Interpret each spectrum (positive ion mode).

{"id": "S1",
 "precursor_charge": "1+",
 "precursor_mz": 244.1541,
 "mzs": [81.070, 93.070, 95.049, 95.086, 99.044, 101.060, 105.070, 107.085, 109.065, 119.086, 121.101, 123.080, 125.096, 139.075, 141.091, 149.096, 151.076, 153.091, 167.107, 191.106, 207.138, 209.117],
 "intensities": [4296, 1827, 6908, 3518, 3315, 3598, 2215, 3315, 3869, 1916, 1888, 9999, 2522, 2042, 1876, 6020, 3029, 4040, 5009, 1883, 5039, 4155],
 "ann": ["C6H9+", "C7H9+", "C6H7O+", "C7H11+", "C5H7O2+", "C5H9O2+", "C8H9+", "C8H11+", "C7H9O+", "C9H11+", "C9H13+", "C8H11O+", "C8H13O+", "C8H11O2+", "C8H13O2+", "C10H13O+ (C2H9NO3 lost)", "C9H11O2+ (C3H11NO2 lost)", "C9H13O2+ (C3H9NO2 lost)", "C10H15O2+ (C2H7NO2 lost)", "C12H15O2+ (2 H2O + NH3 lost)", "", "C12H17O3+ (H2O + NH3 lost)"]}
Result: Likely formula C12H18O4 ([M+NH4]+, ion C12H22NO4+). RT = 106 s

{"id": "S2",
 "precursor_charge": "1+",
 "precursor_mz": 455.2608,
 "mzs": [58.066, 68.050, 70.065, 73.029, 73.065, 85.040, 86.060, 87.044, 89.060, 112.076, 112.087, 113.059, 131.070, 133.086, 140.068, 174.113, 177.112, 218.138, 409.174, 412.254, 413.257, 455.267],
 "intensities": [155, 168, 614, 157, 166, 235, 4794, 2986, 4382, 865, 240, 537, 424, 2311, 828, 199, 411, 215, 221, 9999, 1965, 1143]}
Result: Neutral losses: HNCO to 412.254. Low-mass fragments fit 89.060 C4H9O2+, 87.044 C4H7O2+, 86.060 C4H8NO+, 70.065 C4H8N+. RT = 109 s

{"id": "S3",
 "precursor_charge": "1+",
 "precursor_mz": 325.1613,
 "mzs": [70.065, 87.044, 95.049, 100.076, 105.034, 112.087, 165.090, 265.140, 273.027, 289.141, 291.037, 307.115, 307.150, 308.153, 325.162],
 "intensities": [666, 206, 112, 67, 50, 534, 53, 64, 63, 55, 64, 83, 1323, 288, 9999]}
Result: Neutral losses: H2O to 307.150. Low-mass fragments fit 87.044 C4H7O2+, 70.065 C4H8N+. RT = 108 s

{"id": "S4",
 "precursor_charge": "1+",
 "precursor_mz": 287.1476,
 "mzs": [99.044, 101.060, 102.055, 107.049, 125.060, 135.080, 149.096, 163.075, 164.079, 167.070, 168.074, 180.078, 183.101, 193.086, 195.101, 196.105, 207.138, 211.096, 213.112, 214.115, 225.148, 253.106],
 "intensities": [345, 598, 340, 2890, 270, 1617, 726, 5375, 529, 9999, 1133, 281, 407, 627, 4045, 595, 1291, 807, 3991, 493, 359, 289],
 "ann": ["", "C5H9O2+", "", "C7H7O+", "", "C9H11O+", "C10H13O+", "", "", "C9H11O3+", "", "", "C10H15O3+", "C11H13O3+ (C3H10O3 lost)", "C11H15O3+ (C3H8O3 lost)", "", "C13H19O2+ (CH4O4 lost)", "C11H15O4+ (C3H8O2 lost)", "C11H17O4+ (C3H6O2 lost)", "", "", ""]}
Result: Likely formula C14H22O6 ([M+H]+, ion C14H23O6+). RT = 110 s.
Chance of each structure for C14H22O6 [M+H]+: COc1cc(CCCO)cc(OC)c1OC(CO)CO, p=0.14; other, p=0.86

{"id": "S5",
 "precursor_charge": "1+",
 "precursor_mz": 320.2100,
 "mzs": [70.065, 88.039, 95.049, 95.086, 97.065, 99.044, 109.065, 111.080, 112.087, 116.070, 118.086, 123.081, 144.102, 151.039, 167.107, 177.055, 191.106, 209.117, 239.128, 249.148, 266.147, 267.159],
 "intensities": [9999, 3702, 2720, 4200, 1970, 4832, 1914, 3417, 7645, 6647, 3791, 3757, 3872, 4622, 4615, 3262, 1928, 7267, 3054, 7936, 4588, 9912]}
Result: Low-mass fragments fit 118.086 C5H12NO2+, 116.070 C5H10NO2+, 95.086 C7H11+, 88.039 C3H6NO2+, 70.065 C4H8N+. RT = 108 s

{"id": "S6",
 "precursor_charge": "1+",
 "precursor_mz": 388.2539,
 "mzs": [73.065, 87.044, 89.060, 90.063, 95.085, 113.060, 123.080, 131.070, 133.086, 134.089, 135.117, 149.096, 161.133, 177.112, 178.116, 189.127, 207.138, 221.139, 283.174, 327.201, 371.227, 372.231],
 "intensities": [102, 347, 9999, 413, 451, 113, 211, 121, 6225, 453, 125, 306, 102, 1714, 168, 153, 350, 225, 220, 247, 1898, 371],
 "ann": ["", "", "C4H9O2+ (piece *CCOCCO)", "", "C7H11+", "", "", "", "C6H13O3+ (piece *CCOCCOCCO)", "", "", "", "", "C8H17O4+ (piece *CCOCCOCCOCCO)", "", "", "", "", "", "", "C16H35O9+ (NH3 lost)", ""]}
Result: [M+NH4]+ of C16H34O9, probably Octaethylene glycol, OCCOCCOCCOCCOCCOCCOCCOCCO. Likely class: Organooxygen compounds. RT = 109 s.
Chance of each structure for C16H34O9 [M+NH4]+: Octaethylene glycol, OCCOCCOCCOCCOCCOCCOCCOCCO, p=0.89; other, p=0.11

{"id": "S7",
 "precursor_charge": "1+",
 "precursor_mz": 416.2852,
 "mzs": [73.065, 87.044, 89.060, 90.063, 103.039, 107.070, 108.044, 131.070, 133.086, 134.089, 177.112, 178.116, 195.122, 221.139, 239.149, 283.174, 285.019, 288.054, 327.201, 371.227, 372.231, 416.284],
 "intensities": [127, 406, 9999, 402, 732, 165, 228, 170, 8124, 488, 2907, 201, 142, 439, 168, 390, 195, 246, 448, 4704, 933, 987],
 "ann": ["", "C4H7O2+", "C4H9O2+", "", "C4H7O3+", "", "", "", "C6H13O3+", "", "C8H17O4+", "", "", "C10H21O5+", "", "", "", "", "C14H31O8+ (C4H11NO lost)", "C16H35O9+ (C2H7N lost)", "", "C18H42NO9+ (precursor)"]}
Result: Likely formula C18H38O9 ([M+NH4]+, ion C18H42NO9+). Likely class: Organooxygen compounds. RT = 109 s.
Chance of each structure for C18H38O9 [M+NH4]+: 3,6,9,12,15,18,21,24-octaoxahexacosan-1-ol, CCOCCOCCOCCOCCOCCOCCOCCOCCO, p=0.41; other, p=0.59

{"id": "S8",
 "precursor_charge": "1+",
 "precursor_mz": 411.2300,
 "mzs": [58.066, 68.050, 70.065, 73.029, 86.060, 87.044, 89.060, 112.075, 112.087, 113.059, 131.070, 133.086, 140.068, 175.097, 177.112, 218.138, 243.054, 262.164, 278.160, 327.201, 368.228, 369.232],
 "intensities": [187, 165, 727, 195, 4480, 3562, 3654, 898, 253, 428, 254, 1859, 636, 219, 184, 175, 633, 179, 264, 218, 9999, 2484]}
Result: Low-mass fragments fit 89.060 C4H9O2+, 87.044 C4H7O2+, 86.060 C4H8NO+, 70.065 C4H8N+. RT = 105 s

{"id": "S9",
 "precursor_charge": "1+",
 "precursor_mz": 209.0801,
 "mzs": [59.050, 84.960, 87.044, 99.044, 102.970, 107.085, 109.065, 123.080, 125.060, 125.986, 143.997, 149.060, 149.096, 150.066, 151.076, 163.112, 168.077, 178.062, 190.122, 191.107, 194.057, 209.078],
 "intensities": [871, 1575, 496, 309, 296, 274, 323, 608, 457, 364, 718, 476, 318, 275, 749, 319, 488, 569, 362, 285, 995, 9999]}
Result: The ion is C9H14NaO4+. Another ion of the same compound would help confirm this. RT = 104 s

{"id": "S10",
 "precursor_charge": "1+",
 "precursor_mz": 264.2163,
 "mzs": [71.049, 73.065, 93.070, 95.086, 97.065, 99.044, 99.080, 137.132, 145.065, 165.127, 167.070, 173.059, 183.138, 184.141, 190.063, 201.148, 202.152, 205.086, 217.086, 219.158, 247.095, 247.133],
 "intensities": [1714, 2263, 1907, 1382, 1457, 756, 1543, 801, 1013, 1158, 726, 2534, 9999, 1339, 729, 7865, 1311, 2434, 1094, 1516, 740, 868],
 "ann": ["C4H7O+", "C4H9O+", "C7H9+", "C7H11+", "C6H9O+", "C5H7O2+", "C6H11O+", "C10H17+", "", "C11H17O+ (C2H13NO3 lost)", "", "", "C11H19O2+ (C2H11NO2 lost)", "", "", "C11H21O3+ (C2H9NO lost)", "", "", "", "C11H23O4+ (C2H7N lost)", "", ""]}
Result: Likely formula C13H26O4 ([M+NH4]+, ion C13H30NO4+). RT = 107 s

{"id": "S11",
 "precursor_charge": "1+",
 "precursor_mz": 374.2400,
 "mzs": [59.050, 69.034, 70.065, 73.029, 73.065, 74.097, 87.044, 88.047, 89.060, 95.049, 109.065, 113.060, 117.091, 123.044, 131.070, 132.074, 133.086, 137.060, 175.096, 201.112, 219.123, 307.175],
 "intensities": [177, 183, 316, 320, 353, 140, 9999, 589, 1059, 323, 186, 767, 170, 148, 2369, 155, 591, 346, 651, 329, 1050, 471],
 "ann": ["", "", "", "", "", "", "C4H7O2+", "", "C4H9O2+", "", "", "C6H9O2+", "", "", "C6H11O3+", "", "C6H13O3+", "", "C8H15O4+", "", "", "C14H27O7+ (CH9NO2 lost)"]}
Result: Best ion formula, uncertain: C15H36NO9+. RT = 107 s.
Chance of each structure for C15H32O9 [M+NH4]+: COC(O)COCCOCCOCCOCCOCCOCCO, p=0.41; other, p=0.59

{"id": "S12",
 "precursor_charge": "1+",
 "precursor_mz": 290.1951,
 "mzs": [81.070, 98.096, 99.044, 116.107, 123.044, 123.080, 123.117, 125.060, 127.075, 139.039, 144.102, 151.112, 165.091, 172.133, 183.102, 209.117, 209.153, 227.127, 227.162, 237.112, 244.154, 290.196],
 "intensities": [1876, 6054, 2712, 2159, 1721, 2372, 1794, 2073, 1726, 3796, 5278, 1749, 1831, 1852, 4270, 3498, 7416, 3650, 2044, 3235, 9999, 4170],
 "ann": ["C6H9+", "C6H12N+", "C5H7O2+", "C6H14NO+", "C7H7O2+", "C8H11O+", "C9H15+", "C7H9O2+", "C7H11O2+", "C7H7O3+", "C7H14NO2+", "C10H15O+", "", "C9H18NO2+", "", "C12H17O3+ (C2H11NO2 lost)", "C13H21O2+ (CH7NO3 lost)", "C12H19O4+ (C2H9NO lost)", "", "", "C12H22NO4+ (C2H6O lost)", "C14H28NO5+ (precursor)"]}
Result: Best ion formula, uncertain: C14H28NO5+. This scan alone may not settle the call. RT = 109 s

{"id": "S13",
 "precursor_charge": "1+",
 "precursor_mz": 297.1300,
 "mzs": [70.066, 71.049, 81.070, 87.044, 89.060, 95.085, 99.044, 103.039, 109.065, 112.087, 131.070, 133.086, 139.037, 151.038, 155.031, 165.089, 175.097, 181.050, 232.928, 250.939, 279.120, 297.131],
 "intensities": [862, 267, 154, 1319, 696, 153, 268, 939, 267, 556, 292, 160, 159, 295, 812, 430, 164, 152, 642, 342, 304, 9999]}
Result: Neutral losses: H2O to 279.120, C5H8O4 to 165.089. Low-mass fragments fit 103.039 C4H7O3+, 95.085 C7H11+, 89.060 C4H9O2+, 87.044 C4H7O2+, 81.070 C6H9+, 70.066 C4H8N+. RT = 107 s

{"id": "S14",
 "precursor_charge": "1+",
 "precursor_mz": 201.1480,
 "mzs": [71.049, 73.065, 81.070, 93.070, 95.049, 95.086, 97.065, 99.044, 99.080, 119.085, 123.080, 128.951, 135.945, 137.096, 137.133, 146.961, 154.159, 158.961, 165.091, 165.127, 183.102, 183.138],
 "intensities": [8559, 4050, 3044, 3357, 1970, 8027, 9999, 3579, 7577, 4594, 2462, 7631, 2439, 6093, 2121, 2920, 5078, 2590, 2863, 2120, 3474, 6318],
 "ann": ["C4H7O+", "C4H9O+", "C6H9+", "C7H9+", "C6H7O+", "C7H11+", "C6H9O+", "C5H7O2+", "C6H11O+", "C9H11+ (C2H10O3 lost)", "C8H11O+ (C3H10O2 lost)", "", "", "C9H13O+ (C2H8O2 lost)", "C10H17+ (CH2O2 + H2O lost)", "", "", "", "", "C11H17O+ (2 H2O lost)", "", "C11H19O2+ (H2O lost)"]}
Result: Likely formula C11H20O3 ([M+H]+, ion C11H21O3+). RT = 109 s

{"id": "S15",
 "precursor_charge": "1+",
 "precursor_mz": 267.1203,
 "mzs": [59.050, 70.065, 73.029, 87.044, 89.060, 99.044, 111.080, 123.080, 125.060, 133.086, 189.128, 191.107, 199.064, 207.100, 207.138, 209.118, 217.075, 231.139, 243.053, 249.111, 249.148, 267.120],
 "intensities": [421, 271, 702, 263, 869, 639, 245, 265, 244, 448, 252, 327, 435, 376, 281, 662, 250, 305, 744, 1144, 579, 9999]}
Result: Neutral losses: H2O to 249.111, C2H4O2 to 207.100. Low-mass fragments fit 89.060 C4H9O2+, 87.044 C4H7O2+, 73.029 C3H5O2+, 70.065 C4H8N+, 59.050 C3H7O+. RT = 106 s

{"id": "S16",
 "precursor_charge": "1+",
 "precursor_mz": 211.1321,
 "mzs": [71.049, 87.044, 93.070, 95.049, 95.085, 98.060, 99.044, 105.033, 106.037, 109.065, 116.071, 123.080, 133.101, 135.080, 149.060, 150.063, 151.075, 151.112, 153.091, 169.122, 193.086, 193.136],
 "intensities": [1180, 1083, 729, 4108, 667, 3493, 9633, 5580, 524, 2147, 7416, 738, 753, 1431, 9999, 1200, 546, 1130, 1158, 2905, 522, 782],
 "ann": ["C4H7O+", "C4H7O2+", "C7H9+", "C6H7O+", "C7H11+", "", "C5H7O2+", "C7H5O+", "", "C7H9O+", "", "C8H11O+ (C4H8O2 lost)", "C10H13+ (C2H6O3 lost)", "C9H11O+ (C3H8O2 lost)", "C9H9O2+ (C3H10O lost)", "", "C9H11O2+ (C3H8O lost)", "C10H15O+ (C2H4O2 lost)", "C9H13O2+ (C3H6O lost)", "C10H17O2+ (C2H2O lost)", "", ""]}
Result: Likely formula C12H18O3 ([M+H]+, ion C12H19O3+). RT = 102 s.
Chance of each structure for C12H18O3 [M+H]+: CC(=O)C=CC1C2(C)CC(O)CC1(C)O2, p=0.10; other, p=0.90

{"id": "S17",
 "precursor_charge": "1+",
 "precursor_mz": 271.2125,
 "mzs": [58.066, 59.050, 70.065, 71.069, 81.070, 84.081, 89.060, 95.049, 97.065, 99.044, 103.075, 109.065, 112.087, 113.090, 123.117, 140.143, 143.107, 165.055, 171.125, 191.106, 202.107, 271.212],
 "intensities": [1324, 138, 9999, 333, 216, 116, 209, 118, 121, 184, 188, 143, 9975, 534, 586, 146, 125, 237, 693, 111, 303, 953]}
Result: Candidate ion formulas, none certain: C13H27N4O2+ (score 0.23, explains 85%). Low-mass fragments fit 123.117 C9H15+, 70.065 C4H8N+, 58.066 C3H8N+. RT = 103 s

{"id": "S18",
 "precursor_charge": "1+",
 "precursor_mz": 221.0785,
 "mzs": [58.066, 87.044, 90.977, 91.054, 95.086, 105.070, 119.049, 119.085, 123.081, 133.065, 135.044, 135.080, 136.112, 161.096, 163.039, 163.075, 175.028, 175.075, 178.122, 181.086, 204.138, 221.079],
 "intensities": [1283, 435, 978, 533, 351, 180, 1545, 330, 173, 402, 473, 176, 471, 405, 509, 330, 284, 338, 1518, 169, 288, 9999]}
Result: Best ion formula, uncertain: C10H14NaO4+. RT = 107 s

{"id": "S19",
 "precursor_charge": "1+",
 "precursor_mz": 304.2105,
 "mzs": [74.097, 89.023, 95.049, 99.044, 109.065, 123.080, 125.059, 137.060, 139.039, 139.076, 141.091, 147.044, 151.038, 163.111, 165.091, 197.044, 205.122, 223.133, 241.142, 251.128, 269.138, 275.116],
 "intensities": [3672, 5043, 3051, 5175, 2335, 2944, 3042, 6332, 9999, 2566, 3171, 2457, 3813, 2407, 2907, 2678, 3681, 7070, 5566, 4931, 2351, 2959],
 "ann": ["C4H12N+", "C3H5O3+", "C6H7O+", "C5H7O2+", "C7H9O+", "C8H11O+", "C7H9O2+", "C8H9O2+", "C7H7O3+", "C8H11O2+", "C8H13O2+", "C9H7O2+", "C8H7O3+", "C11H15O+", "C10H13O2+", "", "C13H17O2+ (C2H13NO3 lost)", "C13H19O3+ (C2H11NO2 lost)", "C13H21O4+ (C2H9NO lost)", "", "", ""]}
Result: Best ion formula, uncertain: C15H30NO5+. Another ion of the same compound would help confirm this. RT = 107 s

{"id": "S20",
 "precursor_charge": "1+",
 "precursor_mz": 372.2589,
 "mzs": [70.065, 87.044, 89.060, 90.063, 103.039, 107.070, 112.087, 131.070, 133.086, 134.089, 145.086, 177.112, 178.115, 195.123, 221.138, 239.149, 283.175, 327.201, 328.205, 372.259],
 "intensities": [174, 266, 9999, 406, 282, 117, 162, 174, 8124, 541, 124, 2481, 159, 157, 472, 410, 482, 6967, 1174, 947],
 "ann": ["", "", "C4H9O2+", "", "", "", "", "", "C6H13O3+", "", "", "C8H17O4+", "", "", "", "C10H23O6+", "C12H27O7+ (C4H11NO lost)", "C14H31O8+ (C2H7N lost)", "", "C16H38NO8+ (precursor)"]}
Result: Likely formula C16H34O8 ([M+NH4]+, ion C16H38NO8+). RT = 103 s.
Chance of each structure for C16H34O8 [M+NH4]+: CCOCCOCCOCCOCCOCCOCCOCCO, p=0.30; CCC(O)COCCOCCOCCOCCOCCOCCO, p=0.05; other, p=0.65

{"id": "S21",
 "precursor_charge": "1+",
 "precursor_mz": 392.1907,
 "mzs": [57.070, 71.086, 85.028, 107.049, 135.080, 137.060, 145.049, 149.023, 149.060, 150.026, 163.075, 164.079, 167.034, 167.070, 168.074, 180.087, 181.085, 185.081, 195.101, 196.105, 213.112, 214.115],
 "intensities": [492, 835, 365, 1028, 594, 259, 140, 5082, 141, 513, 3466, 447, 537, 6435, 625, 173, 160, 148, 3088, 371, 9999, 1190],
 "ann": ["C4H9+", "C5H11+", "", "C7H7O+", "C9H11O+", "", "", "C8H5O3+", "", "", "C10H11O2+", "", "C8H7O4+", "C9H11O3+", "", "", "", "", "C11H15O3+", "", "C11H17O4+", ""]}
Result: [M+NH4]+ of C17H26O9; a weak lead is Dihydrosyringin, COc1cc(CCCO)cc(OC)c1OC1OC(CO)C(O)C(O)C1O or something close to it. Likely class: Organooxygen compounds. RT = 102 s.
Chance of each structure for C17H26O9 [M+NH4]+: Dihydrosyringin, COc1cc(CCCO)cc(OC)c1OC1OC(CO)C(O)C(O)C1O, p=0.62; other, p=0.38

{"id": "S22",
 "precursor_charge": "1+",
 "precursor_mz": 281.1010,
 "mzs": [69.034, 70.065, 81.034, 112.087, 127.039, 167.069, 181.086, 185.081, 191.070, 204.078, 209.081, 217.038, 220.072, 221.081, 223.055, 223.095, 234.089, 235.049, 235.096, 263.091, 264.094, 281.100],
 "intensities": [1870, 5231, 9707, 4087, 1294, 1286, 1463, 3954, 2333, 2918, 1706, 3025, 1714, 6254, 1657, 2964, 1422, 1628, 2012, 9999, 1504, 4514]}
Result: Neutral losses: H2O to 263.091, CH2O2 to 235.096, C2H4O2 to 221.081. Low-mass fragments fit 70.065 C4H8N+. RT = 102 s

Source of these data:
Source: Homo sapiens
MS platform: Q Exactive
Study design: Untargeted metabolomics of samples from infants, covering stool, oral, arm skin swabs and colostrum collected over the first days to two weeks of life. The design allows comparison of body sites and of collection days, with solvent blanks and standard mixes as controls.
Extract: ethanol-water (9:1)
Time: day 6
Material: oral cavity swab
Method: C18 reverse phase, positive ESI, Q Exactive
